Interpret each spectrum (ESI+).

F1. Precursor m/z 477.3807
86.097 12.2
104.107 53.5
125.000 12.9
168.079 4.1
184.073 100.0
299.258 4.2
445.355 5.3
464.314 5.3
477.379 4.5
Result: Low-mass fragments fit 104.107 C5H14NO+, 86.097 C5H12N+. Often a marker: 104.107 (choline); isomers are possible. No confident formula. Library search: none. tR 9.0 min.

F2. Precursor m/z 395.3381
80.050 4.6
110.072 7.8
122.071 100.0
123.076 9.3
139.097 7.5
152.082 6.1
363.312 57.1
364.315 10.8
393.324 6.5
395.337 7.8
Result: Tentative composition C22H43N4O2+. This ion alone may not settle the call. tR 9.1 min.
Peak assignments: m/z 80.050 C5H6N+ | m/z 110.072 C5H8N3+ | m/z 122.071 C6H8N3+ | m/z 139.097 C6H11N4+ | m/z 152.082 C7H10N3O+ | m/z 363.312 C21H39N4O+ loss of CH4O | m/z 395.337 C22H43N4O2+ (precursor)

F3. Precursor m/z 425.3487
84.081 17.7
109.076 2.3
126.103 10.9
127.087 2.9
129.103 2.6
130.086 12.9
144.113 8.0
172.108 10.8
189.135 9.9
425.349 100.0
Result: Ion C23H45N4O3+, likely [M+H]+ of C23H44N4O3; structure open. Likely class: Carboxylic acids and derivatives. tR 8.8 min.
Peak assignments: m/z 84.081 C5H10N+ | m/z 109.076 C6H9N2+ | m/z 126.103 C6H12N3+ | m/z 127.087 C6H11N2O+ | m/z 129.103 C6H13N2O+ | m/z 130.086 C6H12NO2+ | m/z 144.113 C6H14N3O+ | m/z 172.108 C7H14N3O2+ | m/z 189.135 C7H17N4O2+ | m/z 425.349 C23H45N4O3+ (precursor)

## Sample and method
Source: Suberea (sponge)
Extract: dichloromethane-methanol (1:1)
Method: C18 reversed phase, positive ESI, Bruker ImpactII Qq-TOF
Setting: Solomon Islands
Material: frozen sponge tissue
Project: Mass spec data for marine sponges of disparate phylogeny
